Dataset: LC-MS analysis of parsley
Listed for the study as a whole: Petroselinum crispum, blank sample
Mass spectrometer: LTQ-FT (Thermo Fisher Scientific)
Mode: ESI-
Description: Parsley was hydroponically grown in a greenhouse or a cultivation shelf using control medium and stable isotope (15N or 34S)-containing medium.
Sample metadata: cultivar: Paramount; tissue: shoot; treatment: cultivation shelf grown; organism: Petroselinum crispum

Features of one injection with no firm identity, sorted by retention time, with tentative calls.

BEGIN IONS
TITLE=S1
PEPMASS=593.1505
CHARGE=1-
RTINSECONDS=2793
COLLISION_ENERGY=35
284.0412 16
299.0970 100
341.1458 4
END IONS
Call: Tentative composition C27H29O15-. Another ion of the same compound would help confirm this.

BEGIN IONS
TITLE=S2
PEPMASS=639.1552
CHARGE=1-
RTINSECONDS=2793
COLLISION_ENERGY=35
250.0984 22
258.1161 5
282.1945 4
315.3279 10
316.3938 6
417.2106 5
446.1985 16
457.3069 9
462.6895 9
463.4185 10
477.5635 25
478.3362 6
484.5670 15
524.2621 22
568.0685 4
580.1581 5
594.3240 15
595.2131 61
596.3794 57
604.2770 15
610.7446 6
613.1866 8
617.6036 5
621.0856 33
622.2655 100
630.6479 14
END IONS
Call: Tentative composition C28H31O17-. This scan alone may not settle the call. Some main peaks are unassigned, so the spectrum may be mixed.

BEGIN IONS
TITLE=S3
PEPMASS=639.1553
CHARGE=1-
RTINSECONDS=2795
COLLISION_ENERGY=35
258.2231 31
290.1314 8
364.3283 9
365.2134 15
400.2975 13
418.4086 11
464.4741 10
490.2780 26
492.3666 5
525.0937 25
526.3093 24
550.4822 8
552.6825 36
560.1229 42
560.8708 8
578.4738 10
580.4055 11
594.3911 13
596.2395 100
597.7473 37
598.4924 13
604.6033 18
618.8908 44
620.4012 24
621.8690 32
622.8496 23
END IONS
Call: Tentative composition C28H31O17-. Some main peaks are unassigned, so the spectrum may be mixed.

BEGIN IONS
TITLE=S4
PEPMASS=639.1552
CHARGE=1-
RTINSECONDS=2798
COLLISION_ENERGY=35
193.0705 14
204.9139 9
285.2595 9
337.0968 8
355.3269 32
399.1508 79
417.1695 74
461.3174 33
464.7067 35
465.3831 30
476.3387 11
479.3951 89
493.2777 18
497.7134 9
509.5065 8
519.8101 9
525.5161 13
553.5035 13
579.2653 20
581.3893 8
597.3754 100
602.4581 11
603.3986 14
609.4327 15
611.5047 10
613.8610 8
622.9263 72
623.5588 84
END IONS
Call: Tentative composition C28H31O17-. Another ion of the same compound would help confirm this. Some main peaks are unassigned, so the spectrum may be mixed.

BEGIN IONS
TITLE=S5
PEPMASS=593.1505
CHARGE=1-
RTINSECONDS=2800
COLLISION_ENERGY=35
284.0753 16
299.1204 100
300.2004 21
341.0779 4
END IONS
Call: Tentative composition C27H29O15-. Another ion of the same compound would help confirm this. Some main peaks are unassigned, so the spectrum may be mixed.

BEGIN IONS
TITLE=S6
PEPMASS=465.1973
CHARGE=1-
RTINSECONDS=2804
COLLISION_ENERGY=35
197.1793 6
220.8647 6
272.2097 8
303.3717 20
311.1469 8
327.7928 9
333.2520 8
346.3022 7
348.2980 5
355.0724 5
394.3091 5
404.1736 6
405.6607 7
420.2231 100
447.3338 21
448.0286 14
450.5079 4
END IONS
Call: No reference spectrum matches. Formula: undetermined.

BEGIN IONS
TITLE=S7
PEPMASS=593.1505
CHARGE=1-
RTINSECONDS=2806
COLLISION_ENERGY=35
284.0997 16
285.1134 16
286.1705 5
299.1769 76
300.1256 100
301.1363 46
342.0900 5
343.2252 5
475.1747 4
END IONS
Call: Tentative composition C27H29O15-. Another ion of the same compound would help confirm this. Some main peaks are unassigned, so the spectrum may be mixed.

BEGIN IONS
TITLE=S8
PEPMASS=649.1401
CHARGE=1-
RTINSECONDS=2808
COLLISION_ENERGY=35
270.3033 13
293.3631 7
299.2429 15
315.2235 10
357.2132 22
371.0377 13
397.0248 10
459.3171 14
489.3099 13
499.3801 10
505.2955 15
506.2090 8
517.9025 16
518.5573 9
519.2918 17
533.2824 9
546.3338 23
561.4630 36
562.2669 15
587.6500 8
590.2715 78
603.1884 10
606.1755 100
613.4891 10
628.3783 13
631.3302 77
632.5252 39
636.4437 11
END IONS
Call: Tentative composition C29H29O17-. Some main peaks are unassigned, so the spectrum may be mixed.
